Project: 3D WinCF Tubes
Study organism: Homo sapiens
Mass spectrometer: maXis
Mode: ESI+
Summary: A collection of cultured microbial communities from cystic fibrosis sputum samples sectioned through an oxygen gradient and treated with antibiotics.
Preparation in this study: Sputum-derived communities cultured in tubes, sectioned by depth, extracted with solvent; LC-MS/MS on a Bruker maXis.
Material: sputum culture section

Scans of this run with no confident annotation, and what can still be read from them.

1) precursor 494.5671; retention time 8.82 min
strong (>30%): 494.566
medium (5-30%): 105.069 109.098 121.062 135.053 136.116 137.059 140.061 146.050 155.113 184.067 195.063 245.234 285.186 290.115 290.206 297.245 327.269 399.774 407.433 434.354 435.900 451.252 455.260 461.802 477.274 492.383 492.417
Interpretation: Tentative composition C34H72N+. A better scan would help confirm this. Much of the strong signal is not assigned to this ion.

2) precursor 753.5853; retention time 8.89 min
strong (>30%): 146.979 184.073
medium (5-30%): 86.094 89.003 157.130 186.082 233.110 264.271 272.132 337.270 362.288 486.204 549.477 570.521 [C38H68NO2+ (C5H14NO4P lost)] 571.518 573.490 577.515 578.534 582.353 608.486 609.541 612.548 [C37H75NO3P+ (C6H7NO3 lost)] 617.520 694.518 [C40H73NO6P+ (C3H9N lost)] 695.509 [C39H72N2O6P+ (C4H10 lost)] 696.518 697.480 698.485
Interpretation: Tentative composition C43H82N2O6P+. A better scan would help confirm this.

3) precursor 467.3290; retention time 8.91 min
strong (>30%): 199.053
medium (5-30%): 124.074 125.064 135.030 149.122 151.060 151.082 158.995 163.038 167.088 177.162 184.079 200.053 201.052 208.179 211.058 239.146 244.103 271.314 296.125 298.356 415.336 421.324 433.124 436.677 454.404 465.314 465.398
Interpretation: Candidate ion formulas, none certain: C26H47N2O3S+, score 0.62. Top candidate: [M+H]+ of C26H46N2O3S. If C26H47N2O3S+: peaks explained: 421.324 C25H45N2OS+, 239.146 C14H23OS+, 211.058 C14H11S+, 200.053 C12H10NS+, 177.162 C13H21+, 167.088 C10H15S+, 163.038 C9H7O3+, 124.074 C7H10NO+. Precursor loses CH2O2 to 421.324.

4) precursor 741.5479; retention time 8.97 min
strong (>30%): 184.072 599.497 601.519 602.533 603.531 682.473 [C36H70NNaO7P+ (C3H9N lost)]
medium (5-30%): 109.106 124.997 145.992 146.979 147.113 164.009 185.071 205.192 308.290 [C18H39NNaO+] 337.277 537.474 558.422 558.481 559.490 599.564 600.517 604.529 683.483 685.428 738.640 739.502 741.545 [C39H79N2NaO7P+ precursor]
Interpretation: Tentative composition C39H79N2NaO7P+. A better scan would help confirm this.

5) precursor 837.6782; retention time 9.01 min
strong (>30%): 184.072
medium (5-30%): 86.089 86.102 133.067 133.083 142.131 146.978 178.120 182.117 [C10H16NO2+] 185.077 282.282 506.920 551.314 575.497 575.597 577.516 579.517 [C32H72N2O4P+] 603.573 653.604 690.640 723.508 738.694 769.552 779.556 781.493 782.548 834.603 835.670
Interpretation: A weak lead: SM 44:4;O2, C49H93N2O6P, [M+H]+. A better scan would help confirm this.

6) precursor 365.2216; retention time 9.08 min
strong (>30%): 251.081 [C15H11N2O2+ (C8H18 lost)] 252.087
medium (5-30%): 223.086 [C14H11N2O+ (C9H18O lost)] 235.081 238.072 253.094 350.195
weak (<5%): 184.072 209.056 225.079 236.083 239.077 264.266 365.224 [C23H29N2O2+ precursor]
Interpretation: Tentatively 1-(methylamino)-4-(octylamino)anthracene-9,10-dione, CCCCCCCCNc1ccc(NC)c2c1C(=O)c1ccccc1C2=O or a related isomer (C23H28N2O2, [M+H]+). Likely class: Anthracenes.
Structure candidates for C23H28N2O2 [M+H]+, most likely first: 1-(methylamino)-4-(octylamino)anthracene-9,10-dione, CCCCCCCCNc1ccc(NC)c2c1C(=O)c1ccccc1C2=O, p=35% | 1-(2-ethylhexylamino)-4-(methylamino)anthracene-9,10-dione, CCCCC(CC)CNc1ccc(NC)c2c1C(=O)c1ccccc1C2=O, p=20% | not listed, p=45%

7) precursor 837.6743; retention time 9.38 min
strong (>30%): 184.072
medium (5-30%): 81.064 86.098 104.107 [C5H14NO+] 117.070 [C9H9+] 124.996 [C2H2N2NaO3+] 130.084 177.114 185.080 283.018 484.172 563.563 575.498 577.518 578.526 [C33H73NO4P+] 599.500 652.601 655.609 723.499 777.588 778.606 [C44H86NNaO6P+ (C3H9N lost)] 780.577 782.553 834.607 835.593 835.601 835.657 837.672 [C47H95N2NaO6P+ precursor]
Interpretation: Tentative composition C47H95N2NaO6P+. This spectrum alone may not be enough to confirm it.

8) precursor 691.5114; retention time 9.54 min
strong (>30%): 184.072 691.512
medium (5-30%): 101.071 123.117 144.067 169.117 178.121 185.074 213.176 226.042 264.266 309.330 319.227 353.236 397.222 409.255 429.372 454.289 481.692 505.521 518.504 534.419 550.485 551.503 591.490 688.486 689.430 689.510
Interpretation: Low-mass fragments fit 123.117 C9H15+, 101.071 C4H9N2O+.

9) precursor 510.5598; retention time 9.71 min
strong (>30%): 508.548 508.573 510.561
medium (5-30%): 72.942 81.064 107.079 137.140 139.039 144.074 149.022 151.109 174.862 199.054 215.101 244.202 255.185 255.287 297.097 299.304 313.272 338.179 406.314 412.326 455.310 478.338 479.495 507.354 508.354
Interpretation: Tentative composition C34H72NO+. Much of the strong signal is not assigned to this ion.

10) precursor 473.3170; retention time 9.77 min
strong (>30%): 249.068 305.129 [C17H22O3P+ (C12H24 lost)] 361.190 [C21H30O3P+ (C8H16 lost)] 362.192
medium (5-30%): 92.027 136.060 191.109 214.914 229.100 230.927 251.049 251.074 264.813 267.073 306.136 307.129 353.751 360.196 363.201 371.074 411.253 413.256 417.261 418.256 419.253 422.103 471.327 473.316 [C29H46O3P+ precursor]
Interpretation: Ion C29H46O3P+, likely [M+H]+ of C29H45O3P; structure open. Likely class: Benzene and substituted derivatives.
Structure candidates for C29H45O3P [M+H]+, most likely first: CC(C)(C)c1ccc(OP(C)(=O)Oc2ccc(C(C)(C)C)cc2C(C)(C)C)c(C(C)(C)C)c1, p=25% | bis(2,4-ditert-butylphenyl) methyl phosphite, COP(Oc1ccc(C(C)(C)C)cc1C(C)(C)C)Oc1ccc(C(C)(C)C)cc1C(C)(C)C, p=14% | Cc1cc(C(C)(C)C)c(OP(O)Oc2ccc(C(C)(C)C)cc2C(C)(C)C)c(C(C)(C)C)c1, p=11% | not listed, p=50%

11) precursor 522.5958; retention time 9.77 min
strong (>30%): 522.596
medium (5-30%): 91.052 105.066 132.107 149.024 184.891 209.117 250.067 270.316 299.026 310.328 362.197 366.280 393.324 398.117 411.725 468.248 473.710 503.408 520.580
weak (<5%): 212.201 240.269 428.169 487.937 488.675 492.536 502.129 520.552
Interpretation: Tentative composition C36H76N+.

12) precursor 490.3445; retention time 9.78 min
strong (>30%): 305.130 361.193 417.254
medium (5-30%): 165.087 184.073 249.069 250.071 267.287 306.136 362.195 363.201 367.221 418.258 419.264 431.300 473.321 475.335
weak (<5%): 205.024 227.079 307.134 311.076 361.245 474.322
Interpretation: Tentative composition C31H44N3O2+. A better scan would help confirm this.

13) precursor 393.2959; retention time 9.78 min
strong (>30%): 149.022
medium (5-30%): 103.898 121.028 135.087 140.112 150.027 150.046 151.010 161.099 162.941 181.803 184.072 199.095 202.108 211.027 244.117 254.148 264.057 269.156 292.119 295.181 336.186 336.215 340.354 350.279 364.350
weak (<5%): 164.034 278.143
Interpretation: Tentative composition C22H42NaO4+. A better scan would help confirm this.

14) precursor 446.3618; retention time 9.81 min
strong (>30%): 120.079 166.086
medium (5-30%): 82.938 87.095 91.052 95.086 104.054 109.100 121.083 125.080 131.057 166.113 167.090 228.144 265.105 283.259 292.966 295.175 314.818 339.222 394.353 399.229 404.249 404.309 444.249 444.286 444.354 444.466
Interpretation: Ion C28H48NO3+, likely [M+H]+ of C28H47NO3; structure open.

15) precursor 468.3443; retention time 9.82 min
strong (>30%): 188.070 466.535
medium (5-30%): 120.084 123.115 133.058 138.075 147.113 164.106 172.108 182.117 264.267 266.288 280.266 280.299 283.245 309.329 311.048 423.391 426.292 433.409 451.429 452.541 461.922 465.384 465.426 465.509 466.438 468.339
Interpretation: Composition C28H47NNaO3+; not identified further. Another ion of the same compound would help confirm this. Much of the strong signal is not assigned to this ion.
